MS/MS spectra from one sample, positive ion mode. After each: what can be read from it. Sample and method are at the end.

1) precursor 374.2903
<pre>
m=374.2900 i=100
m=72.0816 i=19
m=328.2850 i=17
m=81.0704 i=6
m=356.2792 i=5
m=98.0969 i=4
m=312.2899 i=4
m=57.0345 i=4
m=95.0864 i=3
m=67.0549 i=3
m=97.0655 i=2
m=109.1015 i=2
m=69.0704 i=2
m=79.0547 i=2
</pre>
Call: Neutral losses: H2O to 356.2792, CH2O2 to 328.2850. Main product ions: 328.2850 C19H38NO3+, 72.0816 C4H10N+. Ion C20H40NO5+, likely [M+H]+ of C20H39NO5; structure open. Confidence 0.88. Energy setting: 27.5.
Ranked candidates for C20H39NO5 [M+H]+: CCC1OC(=O)C(C)CCCC(O)CC(C)CN(C)C(C)C(O)C1(C)O, p=4% | CCC1OC(=O)C(C)CC(C)CC(C)(O)CCCN(C)C(C)C(O)C1O, p=4% | CC1CC(C)C(=O)OCC(C)(O)C(O)C(C)N(C)CC(C)CC(C)(O)C1, p=4% | CCC1OC(=O)C(C)CCCC(C)(O)CCCN(C)C(C)C(O)C1(C)O, p=3% | something else, p=85%

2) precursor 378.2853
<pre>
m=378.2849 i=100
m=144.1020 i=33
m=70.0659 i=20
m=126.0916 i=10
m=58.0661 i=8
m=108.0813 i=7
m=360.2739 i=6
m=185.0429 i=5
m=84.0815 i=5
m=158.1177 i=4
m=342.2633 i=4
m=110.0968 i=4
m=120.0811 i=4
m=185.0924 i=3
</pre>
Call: Low-mass fragments fit 158.1177 C8H16NO2+, 144.1020 C7H14NO2+, 126.0916 C7H12NO+, 110.0968 C7H12N+, 108.0813 C7H10N+. Formula: undetermined. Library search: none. Energy setting: 27.5.

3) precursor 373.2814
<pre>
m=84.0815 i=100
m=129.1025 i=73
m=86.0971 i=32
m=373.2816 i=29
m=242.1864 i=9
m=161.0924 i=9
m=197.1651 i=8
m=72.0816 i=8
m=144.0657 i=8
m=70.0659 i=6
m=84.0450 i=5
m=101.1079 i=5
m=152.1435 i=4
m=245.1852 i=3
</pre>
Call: Tentatively Leu-Lys-Leu, CC(C)CC(N)C(=O)NC(CCCCN)C(=O)NC(CC(C)C)C(=O)O or a related isomer (C18H36N4O4, [M+H]+). Class: Polypeptides. Confidence 0.52. Energy setting: 27.5.

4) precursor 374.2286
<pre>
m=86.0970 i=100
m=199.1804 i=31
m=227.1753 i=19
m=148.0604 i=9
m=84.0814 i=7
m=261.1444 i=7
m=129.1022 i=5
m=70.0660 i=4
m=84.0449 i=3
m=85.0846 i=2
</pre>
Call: Peaks explained: 227.1753 C12H23N2O2+, 199.1804 C11H23N2O+, 148.0604 C5H10NO4+, 86.0970 C5H12N+. Tentatively Ile-Ile-Glu, CCC(C)C(N)C(=O)NC(C(=O)NC(CCC(=O)O)C(=O)O)C(C)CC or a related isomer (C17H31N3O6, [M+H]+). Confidence 0.51. Energy setting: 27.5.
Ranked candidates for C17H31N3O6 [M+H]+: Ile-Ile-Glu, CCC(C)C(N)C(=O)NC(C(=O)NC(CCC(=O)O)C(=O)O)C(C)CC, p=17% | Leu-Leu-Glu, CC(C)CC(N)C(=O)NC(CC(C)C)C(=O)NC(CCC(=O)O)C(=O)O, p=10% | Ile-Leu-Glu, CCC(C)C(N)C(=O)NC(CC(C)C)C(=O)NC(CCC(=O)O)C(=O)O, p=7% | Leu-Ile-Glu, CCC(C)C(NC(=O)C(N)CC(C)C)C(=O)NC(CCC(=O)O)C(=O)O, p=5% | something else, p=61%

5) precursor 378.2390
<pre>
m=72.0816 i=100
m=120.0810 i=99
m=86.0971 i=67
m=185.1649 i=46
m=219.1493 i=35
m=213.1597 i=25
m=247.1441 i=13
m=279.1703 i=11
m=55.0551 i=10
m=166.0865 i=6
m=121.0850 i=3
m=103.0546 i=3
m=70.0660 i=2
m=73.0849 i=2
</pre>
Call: Peaks explained: 120.0810 C8H10N+, 72.0816 C4H10N+. Tentatively Val-Ile-Phe, CCC(C)C(NC(=O)C(N)C(C)C)C(=O)NC(Cc1ccccc1)C(=O)O or a related isomer (C20H31N3O4, [M+H]+). Confidence 0.52. Energy setting: 27.5.
Ranked candidates for C20H31N3O4 [M+H]+: Val-Leu-Phe, CC(C)CC(NC(=O)C(N)C(C)C)C(=O)NC(Cc1ccccc1)C(=O)O, p=19% | Val-Ile-Phe, CCC(C)C(NC(=O)C(N)C(C)C)C(=O)NC(Cc1ccccc1)C(=O)O, p=8% | something else, p=73%

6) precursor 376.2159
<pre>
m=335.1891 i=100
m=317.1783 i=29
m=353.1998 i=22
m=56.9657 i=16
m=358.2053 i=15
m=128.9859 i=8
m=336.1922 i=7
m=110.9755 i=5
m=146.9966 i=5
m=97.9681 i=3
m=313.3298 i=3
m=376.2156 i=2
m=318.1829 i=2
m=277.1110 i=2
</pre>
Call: Neutral losses: H2O to 358.2053. Candidate ion formulas, none certain: C18H34NO5S+ (51% of fragment height). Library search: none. Energy setting: 27.5.

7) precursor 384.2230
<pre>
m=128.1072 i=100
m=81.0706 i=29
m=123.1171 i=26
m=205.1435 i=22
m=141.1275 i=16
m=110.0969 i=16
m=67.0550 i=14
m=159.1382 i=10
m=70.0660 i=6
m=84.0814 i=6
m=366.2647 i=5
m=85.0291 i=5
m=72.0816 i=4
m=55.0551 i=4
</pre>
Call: Candidate ion formulas, none certain: C16H34NO9+ (60% of fragment height). Assuming C16H34NO9+: assigned ions: 205.1435 C10H21O4+, 141.1275 C9H17O+, 123.1171 C9H15+, 81.0706 C6H9+. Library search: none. Energy setting: 27.5.

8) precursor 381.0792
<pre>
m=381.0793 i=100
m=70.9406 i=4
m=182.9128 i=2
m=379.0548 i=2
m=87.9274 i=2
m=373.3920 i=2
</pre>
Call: Likely inorganic or metal-containing ion. Confidence 0.65. Energy setting: 27.5.

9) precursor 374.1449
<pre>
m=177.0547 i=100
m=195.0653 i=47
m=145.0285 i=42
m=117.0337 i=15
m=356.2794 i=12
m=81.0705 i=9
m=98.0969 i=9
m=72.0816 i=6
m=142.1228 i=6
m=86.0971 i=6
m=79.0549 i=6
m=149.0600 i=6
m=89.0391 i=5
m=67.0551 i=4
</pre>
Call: Tentatively COc1cc(C=CC(=O)O)ccc1OC1OC(CO)C(O)C(O)C1O or a related isomer (C16H20O9, [M+NH4]+). Confidence 0.58. Energy setting: 27.5.
Ranked candidates for C16H20O9 [M+NH4]+: COc1cc(C=CC(=O)O)ccc1OC1OC(CO)C(O)C(O)C1O, p=58% | Feruloyl Hexoside, COc1cc(C=CC(=O)OC2OC(CO)C(O)C(O)C2O)ccc1O, p=12% | something else, p=30%

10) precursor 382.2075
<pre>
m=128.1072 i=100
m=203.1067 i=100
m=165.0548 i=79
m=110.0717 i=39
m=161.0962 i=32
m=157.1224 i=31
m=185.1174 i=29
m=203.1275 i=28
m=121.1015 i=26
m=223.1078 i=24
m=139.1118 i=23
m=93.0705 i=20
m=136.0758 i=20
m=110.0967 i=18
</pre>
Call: Low-mass fragments fit 157.1224 C9H17O2+, 139.1118 C9H15O+, 128.1072 C7H14NO+, 121.1015 C9H13+, 110.0717 C5H8N3+. Often a marker: 110.0717 (histidine immonium); isomers are possible. Formula: undetermined. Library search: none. Energy setting: 27.5.

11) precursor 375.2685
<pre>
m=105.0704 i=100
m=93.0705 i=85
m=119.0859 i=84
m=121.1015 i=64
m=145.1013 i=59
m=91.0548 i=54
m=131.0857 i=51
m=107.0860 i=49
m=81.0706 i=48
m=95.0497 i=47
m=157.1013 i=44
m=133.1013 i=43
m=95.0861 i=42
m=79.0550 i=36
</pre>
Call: Ion formula probably C27H35O+. Confidence 0.74. Energy setting: 27.5.
Ranked candidates: 3-hydroxy-10'-apo-alpha-carotenal, CC(C=CC=O)=CC=CC=C(C)C=CC=C(C)C=CC1C(C)=CC(O)CC1(C)C as [M+H-H2O]+, p=13% | CC(C=CC=O)=CC=CC=C(C)C=CC=C(C)C=CC1C(C)=CC=CC1(C)C as [M+H]+ (in silico), p=9% | something else, p=78%

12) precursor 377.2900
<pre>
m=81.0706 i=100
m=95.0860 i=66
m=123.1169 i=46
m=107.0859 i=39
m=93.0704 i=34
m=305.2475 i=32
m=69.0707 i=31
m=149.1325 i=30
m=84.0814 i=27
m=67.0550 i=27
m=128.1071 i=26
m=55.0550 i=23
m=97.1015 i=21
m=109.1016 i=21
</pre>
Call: Low-mass fragments fit 149.1325 C11H17+, 123.1169 C9H15+, 107.0859 C8H11+, 95.0860 C7H11+, 93.0704 C7H9+. Formula: undetermined. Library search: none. Energy setting: 27.5.

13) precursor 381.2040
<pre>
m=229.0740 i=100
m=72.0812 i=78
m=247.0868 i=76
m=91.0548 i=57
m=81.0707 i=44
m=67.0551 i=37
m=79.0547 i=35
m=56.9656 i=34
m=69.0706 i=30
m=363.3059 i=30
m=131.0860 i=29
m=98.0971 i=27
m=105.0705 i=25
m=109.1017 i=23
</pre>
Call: Ion formula probably C22H30NaO4+. Energy setting: 27.5.

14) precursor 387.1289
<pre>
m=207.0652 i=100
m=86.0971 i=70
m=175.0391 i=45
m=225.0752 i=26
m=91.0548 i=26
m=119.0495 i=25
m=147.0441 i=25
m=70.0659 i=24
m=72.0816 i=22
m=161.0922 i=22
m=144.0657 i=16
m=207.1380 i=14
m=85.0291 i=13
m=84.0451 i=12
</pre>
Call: Neutral losses: C6H10O5 to 225.0752, C6H12O6 to 207.0652. Low-mass fragments fit 161.0922 C6H13N2O3+, 144.0657 C6H10NO3+, 91.0548 C7H7+. Often a marker: 91.0548 (benzyl or tropylium); isomers are possible. Formula: undetermined. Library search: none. Energy setting: 27.5.

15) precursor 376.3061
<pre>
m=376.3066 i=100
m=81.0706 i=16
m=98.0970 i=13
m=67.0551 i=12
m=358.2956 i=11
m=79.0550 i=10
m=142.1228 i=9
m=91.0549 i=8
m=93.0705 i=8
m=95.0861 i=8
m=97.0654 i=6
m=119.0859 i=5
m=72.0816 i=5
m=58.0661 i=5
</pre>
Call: Neutral losses: H2O to 358.2956. Ion C20H42NO5+, likely [M+H]+ of C20H41NO5; structure open. Confidence 0.84. Energy setting: 27.5.

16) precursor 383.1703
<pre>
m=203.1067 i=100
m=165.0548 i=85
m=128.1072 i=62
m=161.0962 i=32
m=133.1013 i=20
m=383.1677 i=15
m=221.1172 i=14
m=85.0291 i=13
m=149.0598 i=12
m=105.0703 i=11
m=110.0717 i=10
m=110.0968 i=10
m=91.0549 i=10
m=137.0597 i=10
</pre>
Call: Neutral losses: C6H10O5 to 221.1172, C6H12O6 to 203.1067. Ion C19H27O8+, likely [M+H]+ of C19H26O8; structure open. Confidence 0.79. Energy setting: 27.5.

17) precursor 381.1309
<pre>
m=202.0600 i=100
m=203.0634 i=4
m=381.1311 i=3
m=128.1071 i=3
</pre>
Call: Ion formula probably C20H22NaO6+. Confidence 0.74. Energy setting: 27.5.

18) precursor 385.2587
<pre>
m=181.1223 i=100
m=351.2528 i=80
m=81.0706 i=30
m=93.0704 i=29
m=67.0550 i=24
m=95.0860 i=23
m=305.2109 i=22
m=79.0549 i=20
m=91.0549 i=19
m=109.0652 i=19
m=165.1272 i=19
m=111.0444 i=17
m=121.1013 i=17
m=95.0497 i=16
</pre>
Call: Ion C21H37O6+, likely [M+H]+ of C21H36O6; structure open. Confidence 0.80. Energy setting: 27.5.

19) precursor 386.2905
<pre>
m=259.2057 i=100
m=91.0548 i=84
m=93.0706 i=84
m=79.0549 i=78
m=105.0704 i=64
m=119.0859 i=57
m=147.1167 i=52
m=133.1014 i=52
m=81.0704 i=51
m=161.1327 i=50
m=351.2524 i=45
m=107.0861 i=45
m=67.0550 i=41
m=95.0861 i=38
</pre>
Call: Tentatively the lipid MG 18:3;O (C21H36O5, [M+NH4]+). Confidence 0.56. Energy setting: 27.5.

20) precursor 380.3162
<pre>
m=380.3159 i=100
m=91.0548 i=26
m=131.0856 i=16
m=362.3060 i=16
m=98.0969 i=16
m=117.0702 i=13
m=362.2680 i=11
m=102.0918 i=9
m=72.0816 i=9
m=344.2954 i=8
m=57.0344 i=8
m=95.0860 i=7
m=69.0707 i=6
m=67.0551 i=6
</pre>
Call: Neutral losses: H2O to 362.3060, 2 H2O to 344.2954. Ion C23H42NO3+, likely [M+H]+ of C23H41NO3; structure open. Confidence 0.80. Energy setting: 27.5.

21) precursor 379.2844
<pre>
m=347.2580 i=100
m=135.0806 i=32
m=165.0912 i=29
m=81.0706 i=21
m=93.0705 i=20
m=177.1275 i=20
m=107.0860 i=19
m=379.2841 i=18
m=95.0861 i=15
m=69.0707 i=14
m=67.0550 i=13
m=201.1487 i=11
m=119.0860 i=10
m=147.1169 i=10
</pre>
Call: Neutral losses: CH4O to 347.2580. Fragment formulas: 347.2580 C22H35O3+, 135.0806 C9H11O+. Ion C23H39O4+, likely [M+H]+ of C23H38O4; structure open. Confidence 0.82. Energy setting: 27.5.

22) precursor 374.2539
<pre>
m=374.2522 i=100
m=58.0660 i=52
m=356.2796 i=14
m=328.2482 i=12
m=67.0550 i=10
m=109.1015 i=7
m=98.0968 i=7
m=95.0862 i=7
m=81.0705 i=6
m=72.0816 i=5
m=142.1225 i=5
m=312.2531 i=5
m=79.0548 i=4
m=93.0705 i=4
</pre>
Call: Neutral losses: CH2O2 to 328.2482. Ion C19H36NO6+, likely [M+H]+ of C19H35NO6; structure open. Confidence 0.84. Energy setting: 27.5.

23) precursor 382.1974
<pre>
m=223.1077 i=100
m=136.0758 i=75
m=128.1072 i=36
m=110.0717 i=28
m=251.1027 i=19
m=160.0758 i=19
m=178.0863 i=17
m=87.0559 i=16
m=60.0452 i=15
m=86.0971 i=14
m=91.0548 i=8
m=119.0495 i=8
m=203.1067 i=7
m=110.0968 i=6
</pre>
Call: Assigned ions: 251.1027 C12H15N2O4+, 223.1077 C11H15N2O3+, 160.0758 C10H10NO+, 136.0758 C8H10NO+, 128.1072 C7H14NO+, 110.0717 C5H8N3+. Tentatively Ser-Tyr-Ile, CCC(C)C(NC(=O)C(Cc1ccc(O)cc1)NC(=O)C(N)CO)C(=O)O or a related isomer (C18H27N3O6, [M+H]+). Confidence 0.51. Energy setting: 27.5.
Ranked candidates for C18H27N3O6 [M+H]+: Ser-Tyr-Ile, CCC(C)C(NC(=O)C(Cc1ccc(O)cc1)NC(=O)C(N)CO)C(=O)O, p=17% | Ser-Tyr-Leu, CC(C)CC(NC(=O)C(Cc1ccc(O)cc1)NC(=O)C(N)CO)C(=O)O, p=13% | something else, p=70%

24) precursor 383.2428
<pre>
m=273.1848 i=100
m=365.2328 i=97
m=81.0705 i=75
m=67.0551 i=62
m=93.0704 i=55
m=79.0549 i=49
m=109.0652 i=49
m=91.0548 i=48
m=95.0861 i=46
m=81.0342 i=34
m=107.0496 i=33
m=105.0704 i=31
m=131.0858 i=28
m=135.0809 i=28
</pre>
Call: Neutral losses: H2O to 365.2328. Ion C21H35O6+, likely [M+H]+ of C21H34O6; structure open. Confidence 0.81. Energy setting: 27.5.

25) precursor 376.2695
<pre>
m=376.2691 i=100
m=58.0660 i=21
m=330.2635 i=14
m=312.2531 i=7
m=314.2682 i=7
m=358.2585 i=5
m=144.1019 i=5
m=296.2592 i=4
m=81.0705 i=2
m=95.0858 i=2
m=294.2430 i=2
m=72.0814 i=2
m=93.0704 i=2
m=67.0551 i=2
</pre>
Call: Neutral losses: H2O to 358.2585, CH2O2 to 330.2635, CH2O2 + H2O to 312.2531. Peaks explained: 330.2635 C18H36NO4+, 58.0660 C3H8N+. Ion C19H38NO6+, likely [M+H]+ of C19H37NO6; structure open. Confidence 0.85. Energy setting: 27.5.

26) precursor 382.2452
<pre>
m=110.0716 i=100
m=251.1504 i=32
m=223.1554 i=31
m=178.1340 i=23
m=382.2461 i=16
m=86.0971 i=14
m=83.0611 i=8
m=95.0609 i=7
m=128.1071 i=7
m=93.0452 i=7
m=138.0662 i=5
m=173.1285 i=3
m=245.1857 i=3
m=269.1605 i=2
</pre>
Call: Tentatively CCC(C)C(N)C(=O)NC(Cc1cnc[nH]1)C(=O)NC(CC(C)C)C(=O)O or a related isomer (C18H31N5O4, [M+H]+). Confidence 0.52. Energy setting: 27.5.
Ranked candidates for C18H31N5O4 [M+H]+: CC(C)CC(N)C(=O)NC(Cc1cnc[nH]1)C(=O)NC(CC(C)C)C(=O)O, p=15% | CCC(C)C(NC(=O)C(Cc1cnc[nH]1)NC(=O)C(N)CC(C)C)C(=O)O, p=9% | CCC(C)C(N)C(=O)NC(Cc1cnc[nH]1)C(=O)NC(CC(C)C)C(=O)O, p=5% | CCC(C)C(N)C(=O)NC(Cc1cnc[nH]1)C(=O)NC(C(=O)O)C(C)CC, p=4% | something else, p=67%

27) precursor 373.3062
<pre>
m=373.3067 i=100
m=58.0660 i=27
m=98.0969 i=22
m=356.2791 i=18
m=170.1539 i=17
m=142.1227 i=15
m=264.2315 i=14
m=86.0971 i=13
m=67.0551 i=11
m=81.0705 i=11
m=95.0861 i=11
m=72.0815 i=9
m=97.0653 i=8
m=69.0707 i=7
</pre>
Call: Neutral losses: NH3 to 356.2791. Ion C20H41N2O4+, likely [M+NH4]+ of C20H37NO4; structure open. Confidence 0.78. Energy setting: 27.5.

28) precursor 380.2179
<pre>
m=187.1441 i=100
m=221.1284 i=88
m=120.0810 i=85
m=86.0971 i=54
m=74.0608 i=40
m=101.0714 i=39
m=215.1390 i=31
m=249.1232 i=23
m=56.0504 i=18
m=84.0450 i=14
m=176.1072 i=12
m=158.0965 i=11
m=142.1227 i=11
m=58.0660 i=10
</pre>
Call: Ion C19H30N3O5+, likely [M+H]+ of C19H29N3O5; structure open. Confidence 0.99. Energy setting: 27.5.
Ranked candidates for C19H29N3O5 [M+H]+: Thr-Phe-Ile, CCC(C)C(NC(=O)C(Cc1ccccc1)NC(=O)C(N)C(C)O)C(=O)O, p=16% | Thr-Phe-Leu, CC(C)CC(NC(=O)C(Cc1ccccc1)NC(=O)C(N)C(C)O)C(=O)O, p=5% | something else, p=79%

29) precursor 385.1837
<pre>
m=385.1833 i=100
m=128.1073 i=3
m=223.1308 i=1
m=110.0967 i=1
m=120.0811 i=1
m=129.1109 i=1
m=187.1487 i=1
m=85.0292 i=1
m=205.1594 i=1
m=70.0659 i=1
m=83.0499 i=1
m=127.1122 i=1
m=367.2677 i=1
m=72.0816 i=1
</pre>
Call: Neutral losses: C6H10O5 to 223.1308. Low-mass fragments fit 128.1073 C7H14NO+, 127.1122 C8H15O+, 120.0811 C8H10N+, 110.0967 C7H12N+. Often a marker: 120.0811 (phenylalanine immonium); isomers are possible. Formula: undetermined. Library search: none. Energy setting: 27.5.

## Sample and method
Organism listed for the study: Pinellia ternata
Acquired on: Q Exactive
Title: Reference metabolome of Pinellia ternata, several tissues, redundant spectra removed
